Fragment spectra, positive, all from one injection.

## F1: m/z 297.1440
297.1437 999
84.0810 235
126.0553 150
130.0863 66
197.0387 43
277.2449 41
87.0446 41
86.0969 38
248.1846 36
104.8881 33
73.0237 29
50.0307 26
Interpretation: C14H21N2O5+; most likely C14H20N2O5 as [M+H]+. No structure assigned. Likely class: Carboxylic acids and derivatives. Estimated probability 0.85. It comes off at 0.5 min.
Ranked candidates: CC(=O)NC(CCCCn1ccc(=O)c(O)c1C)C(=O)O as [M+H]+ (in silico) 7%; CC(=O)NC(CCCCn1cc(O)c(=O)cc1C)C(=O)O as [M+H]+ (in silico) 6%; CC(=O)NC(CCCC[n+]1cc(O)cc(CO)c1)C(=O)O as [M]+ 5%; none of these 82%
Fragment ions: 297.1437: C14H21N2O5+ precursor; 130.0863: C6H12NO2+ (C8H9NO3 lost); 126.0553: C6H8NO2+ (C8H13NO3 lost); 87.0446: C4H7O2+; 86.0969: C5H12N+; 84.0810: C5H10N+

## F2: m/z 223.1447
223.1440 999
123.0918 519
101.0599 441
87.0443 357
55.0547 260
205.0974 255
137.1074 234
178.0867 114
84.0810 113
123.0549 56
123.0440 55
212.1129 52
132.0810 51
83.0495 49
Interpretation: Best ion formula, uncertain: C12H19N2O2+. A better scan would help confirm this. Estimated probability 0.79. It comes off at 0.5 min.
Fragment ions: 223.1440: C12H19N2O2+ precursor; 178.0867: C10H12NO2+ (C2H7N lost); 137.1074: C8H13N2+ (C4H6O2 lost); 132.0810: C9H10N+ (C3H9NO2 lost); 123.0918: C7H11N2+ (C5H8O2 lost); 123.0549: C6H7N2O+ (C6H12O lost); 123.0440: C7H7O2+ (C5H12N2 lost); 101.0599: C5H9O2+ (C7H10N2 lost); 87.0443: C4H7O2+ (C8H12N2 lost); 84.0810: C5H10N+ (C7H9NO2 lost); 83.0495: C5H7O+ (C7H12N2O lost); 55.0547: C4H7+ (C8H12N2O2 lost)

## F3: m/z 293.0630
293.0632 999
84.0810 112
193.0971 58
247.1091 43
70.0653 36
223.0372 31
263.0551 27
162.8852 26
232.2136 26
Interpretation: By mass alone: 84.0810 C5H10N+, 70.0653 C4H8N+. Commonly read as 84.0810 (lysine or pipecolate immonium), 70.0653 (proline immonium), though other structures fit. No formula scored well. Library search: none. It comes off at 0.6 min.

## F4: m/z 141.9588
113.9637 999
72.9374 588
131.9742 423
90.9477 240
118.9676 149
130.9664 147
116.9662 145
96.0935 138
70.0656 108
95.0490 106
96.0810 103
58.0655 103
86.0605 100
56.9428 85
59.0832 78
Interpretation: Likely inorganic or metal-containing ion. Estimated probability 0.80. It comes off at 0.5 min.

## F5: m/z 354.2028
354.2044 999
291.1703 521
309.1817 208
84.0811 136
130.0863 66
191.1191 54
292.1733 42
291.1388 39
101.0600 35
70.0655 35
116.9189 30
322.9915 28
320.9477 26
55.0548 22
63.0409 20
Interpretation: Best ion formula, uncertain: C17H28N3O5+. Estimated probability 0.64. It comes off at 0.5 min.
Fragment ions: 354.2044: C17H28N3O5+ precursor; 309.1817: C16H25N2O4+ (CH3NO lost); 291.1703: C16H23N2O3+ (CH5NO2 lost); 191.1191: C11H15N2O+ (C6H13NO4 lost); 130.0863: C6H12NO2+; 101.0600: C5H9O2+; 84.0811: C5H10N+; 70.0655: C4H8N+; 55.0548: C4H7+

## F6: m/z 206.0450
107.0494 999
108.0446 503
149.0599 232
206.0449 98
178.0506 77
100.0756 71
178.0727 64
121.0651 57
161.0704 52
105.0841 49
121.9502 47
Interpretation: Best ion formula, uncertain: C10H8NO4+. Estimated probability 0.88. It comes off at 0.6 min.
Ranked candidates for C10H7NO4 [M+H]+: xanthurenic acid, O=C(O)c1cc(O)c2cccc(O)c2n1 42%; none of these 58%
Fragment ions: 206.0449: C10H8NO4+ precursor; 178.0506: C9H8NO3+ (CO lost); 108.0446: C6H6NO+ (C4H2O3 lost); 107.0494: C7H7O+ (C3HNO3 lost)

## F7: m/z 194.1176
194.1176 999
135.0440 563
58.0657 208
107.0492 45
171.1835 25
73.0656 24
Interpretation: [M]+ of C11H16NO2; best candidate, uncertain: (4-carboxyphenyl)methyl-trimethylazanium, C[N+](C)(C)Cc1ccc(C(=O)O)cc1. Estimated probability 0.58. It comes off at 0.6 min.
Ranked candidates for C11H16NO2 [M]+: (4-carboxyphenyl)methyl-trimethylazanium, C[N+](C)(C)Cc1ccc(C(=O)O)cc1 58%; (3-carboxyphenyl)methyl-trimethylazanium, C[N+](C)(C)Cc1cccc(C(=O)O)c1 6%; none of these 36%
Fragment ions: 194.1176: C11H16NO2+ precursor; 135.0440: C8H7O2+ (C3H9N lost); 107.0492: C7H7O+ (C4H9NO lost); 73.0656: C4H9O+ (C7H7NO lost); 58.0657: C3H8N+ (C8H8O2 lost)

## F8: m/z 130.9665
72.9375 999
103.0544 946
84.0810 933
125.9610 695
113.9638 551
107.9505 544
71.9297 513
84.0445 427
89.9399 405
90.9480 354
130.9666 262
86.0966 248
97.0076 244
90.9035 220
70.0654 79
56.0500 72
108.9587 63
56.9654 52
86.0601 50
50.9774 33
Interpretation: Likely iron adduct ion: FeC2H5NO2+. Estimated probability 0.97. It comes off at 0.6 min.

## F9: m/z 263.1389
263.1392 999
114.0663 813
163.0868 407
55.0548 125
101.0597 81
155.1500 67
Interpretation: Best ion formula, uncertain: C14H19N2O3+. Another ion of the same compound would help confirm this. It comes off at 0.6 min.

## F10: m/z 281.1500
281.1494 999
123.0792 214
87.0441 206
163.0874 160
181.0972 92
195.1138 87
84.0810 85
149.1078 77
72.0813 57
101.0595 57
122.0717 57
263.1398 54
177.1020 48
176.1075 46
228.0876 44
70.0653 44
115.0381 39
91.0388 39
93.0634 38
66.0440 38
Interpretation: Ion formula C14H21N2O4+; adduct and structure open. A better scan would help confirm this. Estimated probability 0.93. It comes off at 0.5 min.
Ranked candidates: C[N+](C)(C)CC(=O)NC(Cc1ccc(O)cc1)C(=O)O as [M]+ 30%; Val-Tyr, CC(C)C(N)C(=O)NC(Cc1ccc(O)cc1)C(=O)O as [M+H]+ 8%; none of these 62%
Fragment ions: 281.1494: C14H21N2O4+ precursor; 263.1398: C14H19N2O3+ (H2O lost); 195.1138: C10H15N2O2+ (C4H6O2 lost); 181.0972: C9H13N2O2+ (C5H8O2 lost); 177.1020: C10H13N2O+ (C4H8O3 lost); 176.1075: C11H14NO+ (C3H7NO3 lost); 163.0874: C9H11N2O+ (C5H10O3 lost); 149.1078: C9H13N2+ (C5H8O4 lost); 115.0381: C5H7O3+ (C9H14N2O lost); 101.0595: C5H9O2+ (C9H12N2O2 lost); 91.0388: C3H7O3+ (C11H14N2O lost); 87.0441: C4H7O2+ (C10H14N2O2 lost); 84.0810: C5H10N+ (C9H11NO4 lost); 72.0813: C4H10N+; 70.0653: C4H8N+

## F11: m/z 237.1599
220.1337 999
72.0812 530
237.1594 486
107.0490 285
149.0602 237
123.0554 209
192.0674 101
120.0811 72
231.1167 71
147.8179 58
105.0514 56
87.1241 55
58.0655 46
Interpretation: [M+H]+ of C13H20N2O2; best candidate, uncertain: N-(4-aminobutyl)-3-(4-hydroxyphenyl)propanimidic acid, NCCCCNC(=O)CCc1ccc(O)cc1. Estimated probability 0.61. It comes off at 0.6 min.
Ranked candidates for C13H20N2O2 [M+H]+: N-(4-aminobutyl)-3-(4-hydroxyphenyl)propanimidic acid, NCCCCNC(=O)CCc1ccc(O)cc1 61%; N-(4-aminobutyl)-3-(2-hydroxyphenyl)propanamide, NCCCCNC(=O)CCc1ccccc1O 4%; none of these 35%
Fragment ions: 237.1594: C13H21N2O2+ precursor; 220.1337: C13H18NO2+ (NH3 lost); 149.0602: C9H9O2+ (C4H12N2 lost); 123.0554: C6H7N2O+ (C7H14O lost); 120.0811: C8H10N+ (C5H11NO2 lost); 107.0490: C7H7O+ (C6H14N2O lost); 72.0812: C4H10N+ (C9H11NO2 lost); 58.0655: C3H8N+ (C10H13NO2 lost)

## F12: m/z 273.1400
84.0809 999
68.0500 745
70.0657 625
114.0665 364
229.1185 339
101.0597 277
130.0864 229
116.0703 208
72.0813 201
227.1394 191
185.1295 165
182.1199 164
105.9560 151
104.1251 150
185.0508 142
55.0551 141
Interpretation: By mass alone: 130.0864 C6H12NO2+, 116.0703 C5H10NO2+, 114.0665 C4H8N3O+, 84.0809 C5H10N+, 72.0813 C4H10N+, 70.0657 C4H8N+, 68.0500 C4H6N+. Commonly read as 84.0809 (lysine or pipecolate immonium), 70.0657 (proline immonium), though other structures fit. No formula scored well. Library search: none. It comes off at 0.5 min.

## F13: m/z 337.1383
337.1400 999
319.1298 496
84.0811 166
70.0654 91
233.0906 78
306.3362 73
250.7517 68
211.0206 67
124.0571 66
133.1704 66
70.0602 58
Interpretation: By mass alone: 84.0811 C5H10N+, 70.0654 C4H8N+. Commonly read as 84.0811 (lysine or pipecolate immonium), 70.0654 (proline immonium), though other structures fit. Candidate ion formulas, none certain: C16H21N2O6+, score 0.48. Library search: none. It comes off at 0.5 min.

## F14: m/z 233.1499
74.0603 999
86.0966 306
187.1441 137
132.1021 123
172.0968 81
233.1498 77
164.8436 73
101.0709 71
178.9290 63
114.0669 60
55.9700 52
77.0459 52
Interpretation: C10H21N2O4+; most likely C10H20N2O4 as [M+H]+. No structure assigned. Estimated probability 0.95. It comes off at 0.6 min.
Ranked candidates for C10H20N2O4 [M+H]+: Threonylleucine, CC(C)CC(NC(=O)C(N)C(C)O)C(=O)O 30%; Thr-Ile, CCC(C)C(NC(=O)C(N)C(C)O)C(=O)O 10%; none of these 60%
Fragment ions: 233.1498: C10H21N2O4+ precursor; 187.1441: C9H19N2O2+ (CH2O2 lost); 172.0968: C8H14NO3+ (C2H7NO lost); 132.1021: C6H14NO2+ (C4H7NO2 lost); 101.0709: C4H9N2O+ (C6H12O3 lost); 86.0966: C5H12N+ (C5H9NO4 lost); 74.0603: C3H8NO+ (C7H13NO3 lost)

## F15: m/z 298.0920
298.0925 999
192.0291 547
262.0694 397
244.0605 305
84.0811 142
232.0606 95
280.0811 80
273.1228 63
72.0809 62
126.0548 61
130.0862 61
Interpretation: C13H16NO7+; most likely C13H15NO7 as [M+H]+. No structure assigned. Estimated probability 0.84. It comes off at 0.6 min.
Fragment ions: 298.0925: C13H16NO7+ precursor; 280.0811: C13H14NO6+ (H2O lost); 244.0605: C13H10NO4+ (3 H2O lost); 232.0606: C12H10NO4+ (CH6O3 lost); 192.0291: C9H6NO4+ (C4H10O3 lost); 130.0862: C6H12NO2+ (C7H4O5 lost); 126.0548: C6H8NO2+ (C7H8O5 lost); 84.0811: C5H10N+; 72.0809: C4H10N+

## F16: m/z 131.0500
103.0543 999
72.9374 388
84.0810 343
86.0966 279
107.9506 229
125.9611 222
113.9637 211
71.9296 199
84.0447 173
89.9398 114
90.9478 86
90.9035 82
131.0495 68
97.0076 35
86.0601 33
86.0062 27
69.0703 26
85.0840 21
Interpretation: Precursor loses CO to 103.0543. By mass alone: 103.0543 C8H7+, 84.0810 C5H10N+. Commonly read as 84.0810 (lysine or pipecolate immonium), though other structures fit. No formula scored well. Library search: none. It comes off at 0.5 min.

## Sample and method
Species: Mus musculus
Acquired on: Q Exactive
Sample: strain: C57BL/6N; setting: chronic disruption of rhythms; method: C18 reverse phase, positive mode, Q Exactive; material: feces; treatment: vehicle (borate-buffered saline); latitude and longitude as deposited: 40.10 N, 107.25 W; time: day 62; social defeat: SHC
Data set: ONR Primary - Stool
